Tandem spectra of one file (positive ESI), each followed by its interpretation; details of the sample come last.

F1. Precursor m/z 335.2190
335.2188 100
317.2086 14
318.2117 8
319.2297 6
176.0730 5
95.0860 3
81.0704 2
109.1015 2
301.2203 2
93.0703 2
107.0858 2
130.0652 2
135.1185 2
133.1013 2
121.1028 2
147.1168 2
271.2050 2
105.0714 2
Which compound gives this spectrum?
C18H32NaO4+; most likely C18H32O4 as [M+Na]+. No structure assigned. Eluted at 4.3 min.

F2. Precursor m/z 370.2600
370.2588 100 precursor
352.2481 19 C20H34NO4+ loss of H2O
334.2374 16 C20H32NO3+ loss of 2 H2O
95.0859 14 C7H11+
109.1014 13 C8H13+
81.0704 13 C6H9+
353.2690 11
279.2316 9 C18H31O2+ loss of C2H5NO3
107.0859 8 C8H11+
93.0703 8 C7H9+
121.1013 7
135.1168 7
154.1224 7 C9H16NO+
261.2211 6 C18H29O+
172.1355 5
124.0870 5
137.0961 5 C9H13O+
79.0547 5 C6H7+
Which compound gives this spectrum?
Tentative composition C20H36NO5+. A better scan would help confirm this. (p = 0.55). Eluted at 4.2 min.

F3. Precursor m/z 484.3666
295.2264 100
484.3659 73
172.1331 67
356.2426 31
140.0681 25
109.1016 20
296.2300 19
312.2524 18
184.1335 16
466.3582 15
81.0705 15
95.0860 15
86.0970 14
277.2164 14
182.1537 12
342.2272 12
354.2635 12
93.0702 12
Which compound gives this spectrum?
Losses from the precursor: H2O to 466.3582. Low-mass fragments fit 172.1331 C9H18NO2+, 109.1016 C8H13+, 95.0860 C7H11+, 93.0702 C7H9+, 86.0970 C5H12N+, 81.0705 C6H9+. Eluted at 4.1 min.

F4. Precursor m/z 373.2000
373.1981 100 precursor
355.1872 10 C20H28NaO4+ loss of H2O
273.1069 8
95.0859 6 C7H11+
125.0962 6 C8H13O+
97.1016 5 C7H13+
189.1118 5 C9H17O4+
244.1911 5
217.0808 5
132.0292 5
81.0704 5 C6H9+
109.1014 4 C8H13+
235.0918 3
107.0857 3 C8H11+
93.0702 3 C7H9+
83.0862 3 C6H11+
293.2108 3 C18H29O3+ loss of C2HNaO2
119.0857 3 C9H11+
Best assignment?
C20H30NaO5+; most likely C20H30O5 as [M+Na]+. No structure assigned. A better scan would help confirm this. (p = 0.81). Eluted at 4.1 min.

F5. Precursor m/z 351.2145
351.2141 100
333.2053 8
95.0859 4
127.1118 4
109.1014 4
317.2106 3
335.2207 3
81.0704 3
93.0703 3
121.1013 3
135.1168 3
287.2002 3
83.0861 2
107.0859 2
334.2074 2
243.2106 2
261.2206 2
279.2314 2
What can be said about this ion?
Losses from the precursor: H2O to 333.2053, CH2O2 + H2O to 287.2002. Low-mass fragments fit 127.1118 C8H15O+, 109.1014 C8H13+, 107.0859 C8H11+, 95.0859 C7H11+, 93.0703 C7H9+, 83.0861 C6H11+, 81.0704 C6H9+. Eluted at 4.2 min.

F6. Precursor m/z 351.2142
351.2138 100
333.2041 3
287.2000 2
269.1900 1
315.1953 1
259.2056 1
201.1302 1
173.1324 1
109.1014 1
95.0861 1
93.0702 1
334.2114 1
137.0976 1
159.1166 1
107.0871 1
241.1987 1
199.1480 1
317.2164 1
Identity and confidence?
Tentative composition C18H32NaO5+. Eluted at 3.9 min.

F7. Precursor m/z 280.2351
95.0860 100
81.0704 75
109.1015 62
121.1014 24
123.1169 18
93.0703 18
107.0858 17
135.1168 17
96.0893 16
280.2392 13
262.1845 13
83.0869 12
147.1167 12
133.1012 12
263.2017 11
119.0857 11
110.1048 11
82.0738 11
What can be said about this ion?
Ion formula C18H31O2+; adduct and structure open. The selected precursor is its M+1 isotope peak. (p = 0.95). Eluted at 4.2 min.

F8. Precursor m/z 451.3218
164.1069 100
451.3214 99 precursor
105.0702 89 C8H9+
405.3151 85 C29H41O+ loss of CH2O2
140.0681 80
107.0859 79 C8H11+
201.1638 70 C15H21+
187.1479 69 C14H19+
119.0857 67 C9H11+
125.0962 64 C8H13O+
95.0859 64 C7H11+
199.1481 61 C15H19+
205.1586 59 C14H21O+
133.1012 59
121.1013 49
145.1031 48
109.1015 48 C8H13+
173.1349 45
Which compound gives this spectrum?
Ion formula C30H43O3+; adduct and structure open. Likely class: Prenol lipids. (p = 1.00). Eluted at 4.1 min.

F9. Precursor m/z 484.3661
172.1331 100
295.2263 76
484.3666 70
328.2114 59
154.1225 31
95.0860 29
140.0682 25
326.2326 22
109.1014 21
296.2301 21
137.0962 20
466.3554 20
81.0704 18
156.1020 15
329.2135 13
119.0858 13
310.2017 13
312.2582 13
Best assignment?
Losses from the precursor: H2O to 466.3554. Low-mass fragments fit 172.1331 C9H18NO2+, 156.1020 C8H14NO2+, 154.1225 C9H16NO+, 137.0962 C9H13O+, 119.0858 C9H11+, 109.1014 C8H13+, 95.0860 C7H11+, 81.0704 C6H9+. Eluted at 4.3 min.

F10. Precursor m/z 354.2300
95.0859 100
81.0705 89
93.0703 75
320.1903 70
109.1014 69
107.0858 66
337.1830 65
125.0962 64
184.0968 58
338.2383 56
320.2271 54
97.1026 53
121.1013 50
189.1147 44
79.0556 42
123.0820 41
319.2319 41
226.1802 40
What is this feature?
Low-mass fragments fit 125.0962 C8H13O+, 109.1014 C8H13+, 107.0858 C8H11+, 95.0859 C7H11+, 93.0703 C7H9+, 81.0705 C6H9+. Tentative formulas, best first: C18H33N3O2P+ (score 0.11, explains 52%). Eluted at 4.0 min.

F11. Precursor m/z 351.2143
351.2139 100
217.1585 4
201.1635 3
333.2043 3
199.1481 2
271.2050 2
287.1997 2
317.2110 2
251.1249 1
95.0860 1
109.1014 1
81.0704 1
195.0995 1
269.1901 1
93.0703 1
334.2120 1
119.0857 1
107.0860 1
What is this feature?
Losses from the precursor: H2O to 333.2043, CH2O2 + H2O to 287.1997. Low-mass fragments fit 119.0857 C9H11+, 109.1014 C8H13+, 107.0860 C8H11+, 95.0860 C7H11+, 93.0703 C7H9+, 81.0704 C6H9+. Tentative formulas, best first: C18H32NaO5+ (score 0.21, explains 79%). Eluted at 4.0 min.

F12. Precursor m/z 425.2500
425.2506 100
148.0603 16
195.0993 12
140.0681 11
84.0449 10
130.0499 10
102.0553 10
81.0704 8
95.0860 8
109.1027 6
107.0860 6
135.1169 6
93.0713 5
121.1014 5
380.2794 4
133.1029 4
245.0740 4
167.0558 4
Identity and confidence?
Low-mass fragments fit 130.0499 C5H8NO3+, 107.0860 C8H11+, 102.0553 C4H8NO2+, 95.0860 C7H11+, 84.0449 C4H6NO+, 81.0704 C6H9+. Often a marker: 84.0449 (glutamate or glutamine fragment); isomers are possible. Eluted at 4.2 min.

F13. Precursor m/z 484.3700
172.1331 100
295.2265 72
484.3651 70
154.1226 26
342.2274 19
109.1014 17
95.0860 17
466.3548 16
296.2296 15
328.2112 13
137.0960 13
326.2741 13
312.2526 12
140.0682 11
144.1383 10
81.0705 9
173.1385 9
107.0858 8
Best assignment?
Low-mass fragments fit 172.1331 C9H18NO2+, 154.1226 C9H16NO+, 144.1383 C8H18NO+, 137.0960 C9H13O+, 109.1014 C8H13+, 107.0858 C8H11+, 95.0860 C7H11+, 81.0705 C6H9+. Eluted at 4.2 min.

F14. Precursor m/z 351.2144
351.2140 100 precursor
335.2193 8
333.2048 3 C18H30NaO4+ loss of H2O
225.1094 2 C10H18NaO4+
95.0860 2 C7H11+
81.0704 2 C6H9+
165.0893 2 C8H14NaO2+
317.2116 1
181.0836 1 C8H14NaO3+
287.2000 1
93.0703 1 C7H9+
109.1014 1 C8H13+
315.2004 1
121.1014 1
107.0870 1
105.0703 1 C8H9+
261.2212 1
271.2046 1 C17H28NaO+ loss of CH4O4
Annotation?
Tentative composition C18H32NaO5+. (p = 0.53). Eluted at 4.1 min.

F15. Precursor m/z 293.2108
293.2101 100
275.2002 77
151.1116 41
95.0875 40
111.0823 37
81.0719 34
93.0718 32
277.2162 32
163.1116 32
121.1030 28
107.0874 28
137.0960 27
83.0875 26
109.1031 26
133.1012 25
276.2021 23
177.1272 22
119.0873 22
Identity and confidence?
C18H29O3+; most likely C18H28O3 as [M+H]+. No structure assigned. Eluted at 3.9 min.

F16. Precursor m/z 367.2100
367.2089 100 precursor
217.1586 13 C15H21O+
229.0745 12
349.2005 12
287.2000 10
285.1005 10
269.1895 10
199.1481 9 C15H19+
222.1097 9
333.2055 8
267.0944 7
303.1946 6
139.1116 5 C9H15O+
173.1321 5 C13H17+
109.1014 5 C8H13+
275.2000 5 C18H27O2+ loss of H5NaO4
247.0849 5
107.0858 4 C8H11+
Annotation?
C18H32NaO6+; most likely C18H32O6 as [M+Na]+. No structure assigned. A better scan would help confirm this. (p = 0.85). Eluted at 4.0 min.

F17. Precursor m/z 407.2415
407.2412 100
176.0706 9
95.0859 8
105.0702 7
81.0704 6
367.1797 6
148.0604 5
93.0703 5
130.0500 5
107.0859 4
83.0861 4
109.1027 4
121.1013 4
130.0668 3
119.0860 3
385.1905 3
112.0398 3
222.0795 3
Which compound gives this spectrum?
Tentative composition C21H36NaO6+. Eluted at 4.3 min.

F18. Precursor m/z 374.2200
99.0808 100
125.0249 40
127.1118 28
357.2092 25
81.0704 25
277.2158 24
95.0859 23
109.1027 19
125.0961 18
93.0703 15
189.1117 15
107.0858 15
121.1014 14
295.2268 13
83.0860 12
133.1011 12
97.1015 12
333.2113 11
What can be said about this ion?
Low-mass fragments fit 127.1118 C8H15O+, 125.0961 C8H13O+, 107.0858 C8H11+, 99.0808 C6H11O+, 97.1015 C7H13+, 95.0859 C7H11+, 93.0703 C7H9+, 83.0860 C6H11+, 81.0704 C6H9+. Eluted at 4.2 min.

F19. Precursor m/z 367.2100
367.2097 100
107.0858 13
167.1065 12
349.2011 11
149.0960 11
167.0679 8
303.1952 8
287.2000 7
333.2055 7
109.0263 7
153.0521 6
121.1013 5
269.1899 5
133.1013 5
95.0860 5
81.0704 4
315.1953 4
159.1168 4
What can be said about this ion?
Losses from the precursor: H2O to 349.2011, CH2O2 + H2O to 303.1952. Tentative formulas, best first: C20H31O6+ (score 0.68, explains 81%). Assuming C20H31O6+: peaks explained: 349.2011 C20H29O5+, 303.1952 C19H27O3+, 287.2000 C19H27O2+, 269.1899 C19H25O+, 167.1065 C10H15O2+, 159.1168 C12H15+, 149.0960 C10H13O+, 107.0858 C8H11+, 95.0860 C7H11+, 81.0704 C6H9+. Eluted at 3.9 min.

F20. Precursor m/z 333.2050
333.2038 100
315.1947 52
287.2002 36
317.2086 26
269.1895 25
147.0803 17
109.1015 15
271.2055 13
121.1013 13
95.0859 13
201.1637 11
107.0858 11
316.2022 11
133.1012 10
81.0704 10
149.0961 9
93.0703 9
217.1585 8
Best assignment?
Losses from the precursor: H2O to 315.1947, CH2O2 to 287.2002, CH2O2 + H2O to 269.1895, C5H8O4 to 201.1637. Low-mass fragments fit 149.0961 C10H13O+, 109.1015 C8H13+, 107.0858 C8H11+, 95.0859 C7H11+, 93.0703 C7H9+, 81.0704 C6H9+. Eluted at 4.1 min.

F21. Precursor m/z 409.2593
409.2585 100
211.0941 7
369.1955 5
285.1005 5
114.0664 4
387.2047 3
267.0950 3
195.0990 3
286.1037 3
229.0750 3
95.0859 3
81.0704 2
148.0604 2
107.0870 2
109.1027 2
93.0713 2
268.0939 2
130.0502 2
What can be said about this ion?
Low-mass fragments fit 130.0502 C5H8NO3+, 114.0664 C4H8N3O+, 95.0859 C7H11+, 81.0704 C6H9+. Eluted at 4.0 min.

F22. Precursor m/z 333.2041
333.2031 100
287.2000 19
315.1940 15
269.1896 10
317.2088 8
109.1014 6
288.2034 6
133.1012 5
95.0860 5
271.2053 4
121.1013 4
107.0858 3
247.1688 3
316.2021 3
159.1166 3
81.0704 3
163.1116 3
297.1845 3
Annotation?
Losses from the precursor: H2O to 315.1940, 2 H2O to 297.1845, CH2O2 to 287.2000, CH2O2 + H2O to 269.1896. Low-mass fragments fit 163.1116 C11H15O+, 159.1166 C12H15+, 109.1014 C8H13+, 107.0858 C8H11+, 95.0860 C7H11+, 81.0704 C6H9+. Eluted at 4.2 min.

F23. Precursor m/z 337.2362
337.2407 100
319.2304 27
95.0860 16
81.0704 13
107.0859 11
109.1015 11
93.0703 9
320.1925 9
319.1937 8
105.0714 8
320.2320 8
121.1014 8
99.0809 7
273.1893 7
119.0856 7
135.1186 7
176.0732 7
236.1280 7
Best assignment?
Low-mass fragments fit 119.0856 C9H11+, 109.1015 C8H13+, 107.0859 C8H11+, 99.0809 C6H11O+, 95.0860 C7H11+, 93.0703 C7H9+, 81.0704 C6H9+. Eluted at 4.2 min.

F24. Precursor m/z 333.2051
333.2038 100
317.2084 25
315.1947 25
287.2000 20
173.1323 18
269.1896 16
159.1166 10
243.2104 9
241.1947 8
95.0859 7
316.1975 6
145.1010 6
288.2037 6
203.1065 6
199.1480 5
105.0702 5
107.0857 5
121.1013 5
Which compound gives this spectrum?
Losses from the precursor: H2O to 315.1947, CH2O2 to 287.2000, CH2O2 + H2O to 269.1896. Low-mass fragments fit 173.1323 C13H17+, 159.1166 C12H15+, 145.1010 C11H13+, 107.0857 C8H11+, 105.0702 C8H9+, 95.0859 C7H11+. Eluted at 4.3 min.

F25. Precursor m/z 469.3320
140.0682 100
187.1481 72 C14H19+
201.1637 68 C15H21+
405.3150 64 C29H41O+ loss of CH2O2 + H2O
119.0857 63 C9H11+
107.0859 55 C8H11+
133.1012 49
121.1013 49
199.1480 48 C15H19+
95.0860 48 C7H11+
145.1011 44 C11H13+
159.1167 41 C12H15+
213.1637 39 C16H21+
173.1324 39 C13H17+
219.1742 34 C15H23O+
109.1015 33 C8H13+
185.1324 32 C14H17+
175.1482 31 C13H19+
Which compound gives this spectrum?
Ion formula C30H45O4+; adduct and structure open. Likely class: Prenol lipids. (p = 1.00). Eluted at 4.1 min.

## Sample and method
Species named by the depositors: Homo sapiens
Instrument: Q Exactive
Preparation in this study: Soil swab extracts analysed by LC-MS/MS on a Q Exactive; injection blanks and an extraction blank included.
Sample metadata: setting: pine forest; time: 16 days since placement; health: post rupture; material: soil beneath corpse left hip; treatment: corpse decomposition
Project: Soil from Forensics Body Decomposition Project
Tags: Corpse, Swab, Decomposition
MassIVE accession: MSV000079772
